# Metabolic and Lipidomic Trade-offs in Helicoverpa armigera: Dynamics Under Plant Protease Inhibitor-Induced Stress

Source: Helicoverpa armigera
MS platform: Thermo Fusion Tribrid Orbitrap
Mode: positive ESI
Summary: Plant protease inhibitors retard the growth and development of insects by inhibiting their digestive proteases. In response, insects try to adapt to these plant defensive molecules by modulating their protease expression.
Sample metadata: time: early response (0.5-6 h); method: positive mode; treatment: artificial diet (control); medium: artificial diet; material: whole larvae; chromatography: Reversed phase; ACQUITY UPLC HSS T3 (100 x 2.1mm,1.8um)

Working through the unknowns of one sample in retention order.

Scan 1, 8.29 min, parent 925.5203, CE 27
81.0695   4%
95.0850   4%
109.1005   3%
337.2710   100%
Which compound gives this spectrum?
Likely DLCL 36:4, CCCCCC=CC=CCCCCCCCCC(=O)OCC(O)COP(=O)(O)OCC(O)COP(=O)(O)OCC(O)COC(=O)CCCCCCCCC=CC=CCCCCC or a close isomer (C45H82O15P2, [M+H]+). Likely class: Glycerophospholipids. Estimated probability 0.74.
Possible structures for C45H82O15P2 [M+H]+ (probability): DLCL 36:4, CCCCCC=CC=CCCCCCCCCC(=O)OCC(O)COP(=O)(O)OCC(O)COP(=O)(O)OCC(O)COC(=O)CCCCCCCCC=CC=CCCCCC: 40%; other: 60%
Fragment ions: 337.2710: C21H37O3+; 95.0850: C7H11+

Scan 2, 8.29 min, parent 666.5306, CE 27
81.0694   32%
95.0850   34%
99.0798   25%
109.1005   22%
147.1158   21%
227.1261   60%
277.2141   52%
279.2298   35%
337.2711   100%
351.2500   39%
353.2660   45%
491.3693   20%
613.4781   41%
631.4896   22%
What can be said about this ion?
Tentative composition C39H72NO7+. Likely class: Glycerolipids. Estimated probability 0.69.
Fragment ions: 631.4896: C39H67O6+ loss of H2O + NH3; 613.4781: C39H65O5+ loss of 2 H2O + NH3; 491.3693: C30H51O5+; 353.2660: C21H37O4+; 351.2500: C21H35O4+; 337.2711: C21H37O3+; 279.2298: C18H31O2+; 277.2141: C18H29O2+; 227.1261: C12H19O4+; 147.1158: C11H15+; 109.1005: C8H13+; 99.0798: C6H11O+; 95.0850: C7H11+; 81.0694: C6H9+

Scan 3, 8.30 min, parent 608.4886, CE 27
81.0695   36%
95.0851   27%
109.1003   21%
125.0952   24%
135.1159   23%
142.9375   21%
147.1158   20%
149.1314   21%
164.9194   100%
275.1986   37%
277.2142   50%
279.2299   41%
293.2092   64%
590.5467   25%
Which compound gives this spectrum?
Low-mass fragments fit 149.1314 C11H17+, 147.1158 C11H15+, 135.1159 C10H15+, 125.0952 C8H13O+, 109.1003 C8H13+, 95.0851 C7H11+, 81.0695 C6H9+.

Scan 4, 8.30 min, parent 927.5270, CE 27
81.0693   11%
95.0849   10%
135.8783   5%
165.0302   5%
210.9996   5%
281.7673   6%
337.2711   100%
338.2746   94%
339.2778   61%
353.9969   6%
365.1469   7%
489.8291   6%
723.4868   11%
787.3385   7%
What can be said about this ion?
Tentatively DLCL 36:4, CCCCCC=CC=CCCCCCCCCC(=O)OCC(O)COP(=O)(O)OCC(O)COP(=O)(O)OCC(O)COC(=O)CCCCCCCCC=CC=CCCCCC or a related isomer (C45H82O15P2, [M+H]+). Likely class: Glycerophospholipids. The selected precursor is its M+2 isotope peak. Estimated probability 0.62.

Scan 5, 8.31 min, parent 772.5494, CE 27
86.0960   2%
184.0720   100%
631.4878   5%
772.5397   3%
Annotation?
Probably PC 34:3;O, C42H78NO9P, as [M+H]+. Estimated probability 0.85.
Fragment ions: 772.5397: C42H79NO9P+ (precursor); 631.4878: C39H67O6+; 184.0720: C5H15NO4P+

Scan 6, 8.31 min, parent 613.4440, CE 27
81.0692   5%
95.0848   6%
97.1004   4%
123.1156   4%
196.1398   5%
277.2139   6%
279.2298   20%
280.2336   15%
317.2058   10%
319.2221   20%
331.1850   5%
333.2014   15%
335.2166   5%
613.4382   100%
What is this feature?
Tentative composition C36H62NaO6+. Estimated probability 0.51.
Possible structures for C36H62O6 [M+Na]+ (probability): CCCCC=CCCC=CCCCCCCCC(=O)OOOOC(=O)CCCCCCCC=CCCC=CCCCC: 12%; CCCCCC1OC1CC=CCCCCCCCC(=O)OOC(=O)CCCCCCCC=CCC1OC1CCCCC (in silico): 8%; other: 80%
Fragment ions: 613.4382: C36H62NaO6+ (precursor); 335.2166: C18H32NaO4+; 333.2014: C18H30NaO4+; 331.1850: C18H28NaO4+; 319.2221: C18H32NaO3+; 317.2058: C18H30NaO3+; 279.2298: C18H31O2+; 277.2139: C18H29O2+; 123.1156: C9H15+; 97.1004: C7H13+; 95.0848: C7H11+; 81.0692: C6H9+

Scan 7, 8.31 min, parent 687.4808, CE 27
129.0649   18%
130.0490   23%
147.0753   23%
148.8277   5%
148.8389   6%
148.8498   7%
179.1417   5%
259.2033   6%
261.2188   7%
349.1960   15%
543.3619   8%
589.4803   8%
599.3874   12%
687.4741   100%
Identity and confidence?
Low-mass fragments fit 147.0753 C5H11N2O3+, 130.0490 C5H8NO3+, 129.0649 C5H9N2O2+. The spectrum may be mixed.

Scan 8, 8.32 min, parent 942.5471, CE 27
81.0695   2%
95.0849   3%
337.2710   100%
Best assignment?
Tentative composition C45H86NO15P2+. Another ion of the same compound would help confirm this. Estimated probability 0.89.
Fragment ions: 337.2710: C21H37O3+

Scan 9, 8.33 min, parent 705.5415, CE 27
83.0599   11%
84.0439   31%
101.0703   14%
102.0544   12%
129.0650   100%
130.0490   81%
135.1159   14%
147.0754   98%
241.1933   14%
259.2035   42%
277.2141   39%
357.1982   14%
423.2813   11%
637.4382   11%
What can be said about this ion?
Low-mass fragments fit 147.0754 C5H11N2O3+, 135.1159 C10H15+, 130.0490 C5H8NO3+, 129.0650 C5H9N2O2+, 102.0544 C4H8NO2+, 101.0703 C4H9N2O+, 84.0439 C4H6NO+, 83.0599 C4H7N2+. Often a marker: 84.0439 (glutamate or glutamine fragment); isomers are possible.

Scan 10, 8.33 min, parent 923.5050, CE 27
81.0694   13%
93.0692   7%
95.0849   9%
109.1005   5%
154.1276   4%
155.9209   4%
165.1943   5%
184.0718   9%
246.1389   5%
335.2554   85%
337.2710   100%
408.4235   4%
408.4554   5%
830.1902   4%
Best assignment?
Ion C45H81O15P2+, likely [M+H]+ of C45H80O15P2; structure open. Likely class: Glycerophospholipids. Estimated probability 0.80.
Possible structures for C45H80O15P2 [M+H]+ (probability): CCC=CC=CC=CCCCCCCCCCC(=O)OCC(O)COP(=O)(O)OCC(O)COP(=O)(O)OCC(O)COC(=O)CCCCCCCCC=CC=CCCCCC: 30%; other: 70%
Fragment ions: 337.2710: C21H37O3+; 335.2554: C21H35O3+; 109.1005: C8H13+; 95.0849: C7H11+; 93.0692: C7H9+; 81.0694: C6H9+

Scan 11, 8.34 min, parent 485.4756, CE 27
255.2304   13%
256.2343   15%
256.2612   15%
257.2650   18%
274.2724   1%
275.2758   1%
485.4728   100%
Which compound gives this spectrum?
Ion formula C30H62NO3+; adduct and structure open. The selected precursor is its M+1 isotope peak.

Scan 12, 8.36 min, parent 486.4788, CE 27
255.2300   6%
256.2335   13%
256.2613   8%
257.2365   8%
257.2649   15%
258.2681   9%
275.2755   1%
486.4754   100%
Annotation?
Tentative composition C30H62NO3+. The selected precursor is its M+2 isotope peak.

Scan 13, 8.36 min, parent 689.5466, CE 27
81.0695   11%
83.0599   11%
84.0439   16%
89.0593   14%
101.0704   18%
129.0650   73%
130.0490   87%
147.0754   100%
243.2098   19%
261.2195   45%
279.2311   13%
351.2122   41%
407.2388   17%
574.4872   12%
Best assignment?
Ion C41H73N2O6+, likely [M+H]+ of C41H72N2O6; structure open. Estimated probability 0.84. The spectrum may be mixed.
Possible structures for C41H72N2O6 [M+H]+ (probability): CCCCCCCCC=CCCCCCCCC(=O)OC(C)CCCC=CCC=CCCCCCCCC(=O)NC(CCC(N)=O)C(=O)O (in silico): 7%; CCCCCC=CCC=CC(CCCCCCC(=O)NC(CCC(N)=O)C(=O)O)OC(=O)CCCCCCCC=CCCCCCCCC (in silico): 5%; other: 88%
Fragment ions: 407.2388: C23H35O6+; 279.2311: C18H31O2+; 261.2195: C18H29O+; 243.2098: C18H27+; 147.0754: C5H11N2O3+; 130.0490: C5H8NO3+; 129.0650: C5H9N2O2+; 101.0704: C4H9N2O+; 84.0439: C4H6NO+; 83.0599: C4H7N2+; 81.0695: C6H9+

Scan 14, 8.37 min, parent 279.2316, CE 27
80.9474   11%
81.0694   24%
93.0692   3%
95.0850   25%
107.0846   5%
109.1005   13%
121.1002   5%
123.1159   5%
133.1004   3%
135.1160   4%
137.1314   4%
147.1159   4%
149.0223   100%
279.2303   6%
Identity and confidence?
Ion formula C18H31O2+; adduct and structure open. May be an in-source fragment. Much of the strong signal is not assigned to this ion.

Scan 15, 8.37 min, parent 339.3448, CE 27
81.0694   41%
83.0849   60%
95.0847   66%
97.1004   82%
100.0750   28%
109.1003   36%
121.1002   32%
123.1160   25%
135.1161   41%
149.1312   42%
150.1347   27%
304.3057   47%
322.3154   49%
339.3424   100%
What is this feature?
Tentatively the lipid FA 22:1 amide (C22H43NO, [M+H]+). The selected precursor is its M+1 isotope peak. Estimated probability 0.91.

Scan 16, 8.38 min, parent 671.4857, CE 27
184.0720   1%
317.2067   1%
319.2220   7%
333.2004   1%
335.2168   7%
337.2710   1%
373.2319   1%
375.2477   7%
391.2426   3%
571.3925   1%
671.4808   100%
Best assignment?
Tentative composition C39H68NaO7+.
Fragment ions: 671.4808: C39H68NaO7+ (precursor); 571.3925: C33H56NaO6+; 391.2426: C21H36NaO5+; 375.2477: C21H36NaO4+; 373.2319: C21H34NaO4+; 337.2710: C21H37O3+; 335.2168: C18H32NaO4+; 333.2004: C18H30NaO4+; 319.2220: C18H32NaO3+; 317.2067: C18H30NaO3+

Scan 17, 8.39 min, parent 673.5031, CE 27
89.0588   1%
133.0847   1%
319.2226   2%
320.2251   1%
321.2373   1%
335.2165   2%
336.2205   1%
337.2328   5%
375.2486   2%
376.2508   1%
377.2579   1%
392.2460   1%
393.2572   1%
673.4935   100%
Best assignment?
Tentative composition C39H70NaO7+.
Fragment ions: 673.4935: C39H70NaO7+ (precursor); 375.2486: C21H36NaO4+; 337.2328: C18H34NaO4+; 335.2165: C18H32NaO4+; 321.2373: C18H34NaO3+; 319.2226: C18H32NaO3+

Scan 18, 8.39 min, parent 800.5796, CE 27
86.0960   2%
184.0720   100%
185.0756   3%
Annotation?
Tentative composition C44H83NO9P+. Likely class: Glycerophospholipids. Estimated probability 0.88.
Fragment ions: 184.0720: C5H15NO4P+

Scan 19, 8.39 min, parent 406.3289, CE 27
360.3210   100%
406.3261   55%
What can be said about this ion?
Tentative composition C23H45NNaO3+. A better scan would help confirm this. Estimated probability 0.82.
Possible structures for C23H45NO3 [M+Na]+ (probability): 11-(dodecanoylamino)undecanoic acid, CCCCCCCCCCCC(=O)NCCCCCCCCCCC(=O)O: 5%; Serinolamide A, CCCCCCCCCCCCCC=CCCC(=O)N(C)C(CO)COC: 3%; other: 92%
Fragment ions: 406.3261: C23H45NNaO3+ (precursor); 360.3210: C22H43NNaO+ loss of CH2O2

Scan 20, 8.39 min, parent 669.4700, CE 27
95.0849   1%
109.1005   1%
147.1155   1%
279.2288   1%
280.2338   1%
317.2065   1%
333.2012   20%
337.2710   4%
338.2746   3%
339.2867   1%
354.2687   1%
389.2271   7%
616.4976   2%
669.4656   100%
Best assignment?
Tentative composition C39H66NaO7+.
Fragment ions: 669.4656: C39H66NaO7+ (precursor); 389.2271: C21H34NaO5+; 339.2867: C21H39O3+; 337.2710: C21H37O3+; 333.2012: C18H30NaO4+; 317.2065: C18H30NaO3+; 279.2288: C16H32NaO2+; 147.1155: C11H15+; 109.1005: C8H13+; 95.0849: C7H11+

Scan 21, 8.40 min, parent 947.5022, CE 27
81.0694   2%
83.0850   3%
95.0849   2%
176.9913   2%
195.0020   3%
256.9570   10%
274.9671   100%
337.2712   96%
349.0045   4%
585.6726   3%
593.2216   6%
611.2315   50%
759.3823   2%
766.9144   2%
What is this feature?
Tentatively CCCCCC=CCC=CCCCCCCCC(=O)OCC(O)COP(=O)(O)OCC(O)COP(=O)(O)OCC(O)COC(=O)CCCCCCCC=CCC=CCCCCC or a related isomer (C45H82O15P2, [M+Na]+). Estimated probability 0.65.
Possible structures for C45H82O15P2 [M+Na]+ (probability): CCCCCC=CCC=CCCCCCCCC(=O)OCC(O)COP(=O)(O)OCC(O)COP(=O)(O)OCC(O)COC(=O)CCCCCCCC=CCC=CCCCCC: 65%; other: 35%
Fragment ions: 611.2315: C24H46NaO12P2+; 593.2216: C24H44NaO11P2+; 337.2712: C21H37O3+; 274.9671: C3H10NaO9P2+; 256.9570: C3H8NaO8P2+

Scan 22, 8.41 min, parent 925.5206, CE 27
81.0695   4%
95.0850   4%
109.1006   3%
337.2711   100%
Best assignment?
Likely DLCL 36:4, CCCCCC=CC=CCCCCCCCCC(=O)OCC(O)COP(=O)(O)OCC(O)COP(=O)(O)OCC(O)COC(=O)CCCCCCCCC=CC=CCCCCC or a close isomer (C45H82O15P2, [M+H]+). Likely class: Glycerophospholipids. Estimated probability 0.74.
Possible structures for C45H82O15P2 [M+H]+ (probability): DLCL 36:4, CCCCCC=CC=CCCCCCCCCC(=O)OCC(O)COP(=O)(O)OCC(O)COP(=O)(O)OCC(O)COC(=O)CCCCCCCCC=CC=CCCCCC: 40%; other: 60%
Fragment ions: 337.2711: C21H37O3+; 95.0850: C7H11+

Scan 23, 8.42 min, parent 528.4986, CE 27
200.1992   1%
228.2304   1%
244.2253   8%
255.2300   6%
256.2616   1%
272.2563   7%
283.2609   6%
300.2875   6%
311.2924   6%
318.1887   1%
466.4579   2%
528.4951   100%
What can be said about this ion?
Tentative composition C32H66NO4+. The call may need more than this one scan. Estimated probability 0.82.
Fragment ions: 528.4951: C32H66NO4+ (precursor); 466.4579: C30H60NO2+ loss of C2H6O2; 311.2924: C20H39O2+; 300.2875: C18H38NO2+; 283.2609: C18H35O2+; 272.2563: C16H34NO2+; 256.2616: C16H34NO+; 255.2300: C16H31O2+; 244.2253: C14H30NO2+; 228.2304: C14H30NO+; 200.1992: C12H26NO+

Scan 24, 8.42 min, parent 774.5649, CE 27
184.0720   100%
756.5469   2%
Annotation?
Ion C42H81NO9P+, likely [M+H]+ of C42H80NO9P; structure open. Likely class: Glycerophospholipids. Estimated probability 0.82.
Fragment ions: 184.0720: C5H15NO4P+

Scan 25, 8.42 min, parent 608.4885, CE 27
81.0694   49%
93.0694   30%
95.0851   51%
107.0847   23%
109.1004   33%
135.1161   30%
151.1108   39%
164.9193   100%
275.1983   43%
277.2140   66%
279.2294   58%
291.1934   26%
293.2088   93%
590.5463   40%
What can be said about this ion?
Tentative composition C34H67NNaO6+. Another ion of the same compound would help confirm this. Estimated probability 0.66.
Fragment ions: 293.2088: C18H29O3+; 291.1934: C18H27O3+; 279.2294: C18H31O2+; 277.2140: C18H29O2+; 275.1983: C18H27O2+; 151.1108: C10H15O+; 135.1161: C10H15+; 109.1004: C8H13+; 107.0847: C8H11+; 95.0851: C7H11+; 93.0694: C7H9+; 81.0694: C6H9+

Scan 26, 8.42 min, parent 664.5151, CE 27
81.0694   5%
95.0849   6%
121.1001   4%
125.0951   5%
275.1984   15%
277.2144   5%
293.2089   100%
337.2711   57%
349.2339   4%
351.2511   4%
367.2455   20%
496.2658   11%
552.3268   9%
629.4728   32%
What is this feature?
Tentative composition C39H70NO7+.
Fragment ions: 629.4728: C39H65O6+ loss of H2O + NH3; 367.2455: C21H35O5+; 351.2511: C21H35O4+; 349.2339: C21H33O4+; 337.2711: C21H37O3+; 293.2089: C18H29O3+; 277.2144: C18H29O2+; 275.1984: C18H27O2+; 125.0951: C8H13O+; 121.1001: C9H13+; 95.0849: C7H11+; 81.0694: C6H9+

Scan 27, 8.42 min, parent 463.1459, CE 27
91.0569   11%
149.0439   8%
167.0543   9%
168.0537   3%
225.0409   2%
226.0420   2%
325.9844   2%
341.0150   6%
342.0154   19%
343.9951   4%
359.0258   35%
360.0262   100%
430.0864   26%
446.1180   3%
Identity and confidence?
Reads as siloxane background ion. A better scan would help confirm this. Estimated probability 0.93.

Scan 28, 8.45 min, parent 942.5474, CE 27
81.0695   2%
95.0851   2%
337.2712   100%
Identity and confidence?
Tentative composition C45H86NO15P2+. Another ion of the same compound would help confirm this. Estimated probability 0.89.
Fragment ions: 337.2712: C21H37O3+

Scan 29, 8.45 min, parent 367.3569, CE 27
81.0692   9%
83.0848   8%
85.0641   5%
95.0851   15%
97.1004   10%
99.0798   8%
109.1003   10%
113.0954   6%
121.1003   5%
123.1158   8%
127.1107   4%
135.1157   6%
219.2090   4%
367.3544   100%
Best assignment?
Ion C24H47O2+, likely [M+H]+ of C24H46O2; structure open. Estimated probability 0.84.
Fragment ions: 367.3544: C24H47O2+ (precursor); 135.1157: C10H15+; 127.1107: C8H15O+; 123.1158: C9H15+; 121.1003: C9H13+; 113.0954: C7H13O+; 109.1003: C8H13+; 99.0798: C6H11O+; 97.1004: C7H13+; 95.0851: C7H11+; 85.0641: C5H9O+; 83.0848: C6H11+; 81.0692: C6H9+
